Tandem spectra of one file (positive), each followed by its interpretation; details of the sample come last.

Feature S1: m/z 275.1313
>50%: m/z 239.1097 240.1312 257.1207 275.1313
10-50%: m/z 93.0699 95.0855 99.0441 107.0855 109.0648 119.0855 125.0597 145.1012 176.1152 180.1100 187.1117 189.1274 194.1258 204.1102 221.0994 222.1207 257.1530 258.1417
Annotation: Ion formula probably C13H23O4S+. RT 245 s.
Fragment ions: 275.1313: C13H23O4S+ precursor; 257.1207: C13H21O3S+; 239.1097: C13H19O2S+; 221.0994: C13H17OS+; 189.1274: C13H17O+; 187.1117: C13H15O+; 119.0855: C9H11+; 109.0648: C7H9O+; 107.0855: C8H11+; 99.0441: C5H7O2+; 95.0855: C7H11+; 93.0699: C7H9+

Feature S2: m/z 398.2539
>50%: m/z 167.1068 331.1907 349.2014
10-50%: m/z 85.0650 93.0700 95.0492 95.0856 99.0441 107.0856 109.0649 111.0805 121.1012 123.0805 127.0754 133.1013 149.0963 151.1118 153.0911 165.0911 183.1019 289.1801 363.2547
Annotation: Ion formula probably C21H36NO6+. RT 580 s.
Fragment ions: 349.2014: C20H29O5+; 331.1907: C20H27O4+; 289.1801: C18H25O3+; 183.1019: C10H15O3+; 151.1118: C10H15O+; 111.0805: C7H11O+; 109.0649: C7H9O+; 107.0856: C8H11+; 99.0441: C5H7O2+; 95.0856: C7H11+; 95.0492: C6H7O+; 93.0700: C7H9+; 85.0650: C5H9O+

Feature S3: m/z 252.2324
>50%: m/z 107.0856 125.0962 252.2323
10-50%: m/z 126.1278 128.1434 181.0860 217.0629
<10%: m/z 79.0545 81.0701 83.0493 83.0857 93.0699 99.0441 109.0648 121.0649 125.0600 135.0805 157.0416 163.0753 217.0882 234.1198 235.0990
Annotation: C16H30NO+; most likely C16H29NO as [M+H]+. No structure assigned. RT 264 s.
Fragment ions: 252.2323: C16H30NO+ precursor; 128.1434: C8H18N+; 126.1278: C8H16N+; 107.0856: C8H11+; 83.0493: C5H7O+; 79.0545: C6H7+

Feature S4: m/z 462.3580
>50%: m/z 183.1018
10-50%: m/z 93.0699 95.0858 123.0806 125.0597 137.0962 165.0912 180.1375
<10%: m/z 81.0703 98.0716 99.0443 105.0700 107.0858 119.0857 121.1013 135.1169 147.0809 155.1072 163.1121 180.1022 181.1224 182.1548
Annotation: Ion formula probably C28H48NO4+. RT 677 s.
Fragment ions: 183.1018: C10H15O3+; 182.1548: C11H20NO+; 181.1224: C11H17O2+; 180.1375: C11H18NO+; 180.1022: C10H14NO2+; 163.1121: C11H15O+; 155.1072: C9H15O2+; 147.0809: C10H11O+; 135.1169: C10H15+; 119.0857: C9H11+; 107.0858: C8H11+; 105.0700: C8H9+; 99.0443: C5H7O2+; 95.0858: C7H11+; 93.0699: C7H9+; 81.0703: C6H9+

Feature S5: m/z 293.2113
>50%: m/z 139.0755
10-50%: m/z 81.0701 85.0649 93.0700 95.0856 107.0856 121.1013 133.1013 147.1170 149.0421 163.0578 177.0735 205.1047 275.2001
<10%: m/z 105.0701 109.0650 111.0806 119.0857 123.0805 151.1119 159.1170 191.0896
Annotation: C18H29O3+; most likely C18H28O3 as [M+H]+. No structure assigned. RT 637 s.
Fragment ions: 275.2001: C18H27O2+; 159.1170: C12H15+; 151.1119: C10H15O+; 147.1170: C11H15+; 119.0857: C9H11+; 111.0806: C7H11O+; 109.0650: C7H9O+; 107.0856: C8H11+; 105.0701: C8H9+; 95.0856: C7H11+; 93.0700: C7H9+; 85.0649: C5H9O+; 81.0701: C6H9+

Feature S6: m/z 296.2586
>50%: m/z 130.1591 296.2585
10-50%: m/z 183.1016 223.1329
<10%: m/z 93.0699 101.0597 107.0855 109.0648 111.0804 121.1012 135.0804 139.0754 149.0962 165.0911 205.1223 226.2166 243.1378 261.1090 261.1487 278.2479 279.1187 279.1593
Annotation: C18H34NO2+; most likely C18H33NO2 as [M+H]+. No structure assigned. RT 403 s.
Fragment ions: 296.2585: C18H34NO2+ precursor; 278.2479: C18H32NO+; 226.2166: C14H28NO+; 130.1591: C8H20N+; 111.0804: C7H11O+; 109.0648: C7H9O+; 107.0855: C8H11+; 101.0597: C5H9O2+; 93.0699: C7H9+

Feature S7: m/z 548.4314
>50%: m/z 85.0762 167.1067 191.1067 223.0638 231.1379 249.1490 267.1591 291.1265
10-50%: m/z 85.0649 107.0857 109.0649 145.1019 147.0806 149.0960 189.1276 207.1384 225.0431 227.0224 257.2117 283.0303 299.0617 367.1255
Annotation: C33H58NO5+; most likely C33H54O5 as [M+NH4]+. No structure assigned. RT 694 s.
Fragment ions: 267.1591: C15H23O4+; 257.2117: C15H29O3+; 249.1490: C15H21O3+; 231.1379: C15H19O2+; 207.1384: C13H19O2+; 191.1067: C12H15O2+; 189.1276: C13H17O+; 147.0806: C10H11O+; 109.0649: C7H9O+; 107.0857: C8H11+; 85.0649: C5H9O+

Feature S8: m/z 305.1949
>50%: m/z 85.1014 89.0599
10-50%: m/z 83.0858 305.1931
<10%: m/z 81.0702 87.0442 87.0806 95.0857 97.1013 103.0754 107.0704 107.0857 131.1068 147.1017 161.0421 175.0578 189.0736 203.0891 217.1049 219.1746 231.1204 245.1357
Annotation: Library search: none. No formula scored well. Low-mass fragments fit 131.1068 C7H15O2+, 103.0754 C5H11O2+, 89.0599 C4H9O2+, 87.0806 C5H11O+, 87.0442 C4H7O2+, 85.1014 C6H13+, 83.0858 C6H11+. Often a marker: 89.0599 (polyethylene glycol unit); isomers are possible. RT 642 s.

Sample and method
Source given for the study: environmental samples
MS platform: Q Exactive
Study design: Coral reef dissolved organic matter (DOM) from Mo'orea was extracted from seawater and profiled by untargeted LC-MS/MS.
Setting: coral reef, Mo'orea
Material: seawater DOM (PPL extract)
Method: Q Exactive LC-MS/MS, PPL extract
Title: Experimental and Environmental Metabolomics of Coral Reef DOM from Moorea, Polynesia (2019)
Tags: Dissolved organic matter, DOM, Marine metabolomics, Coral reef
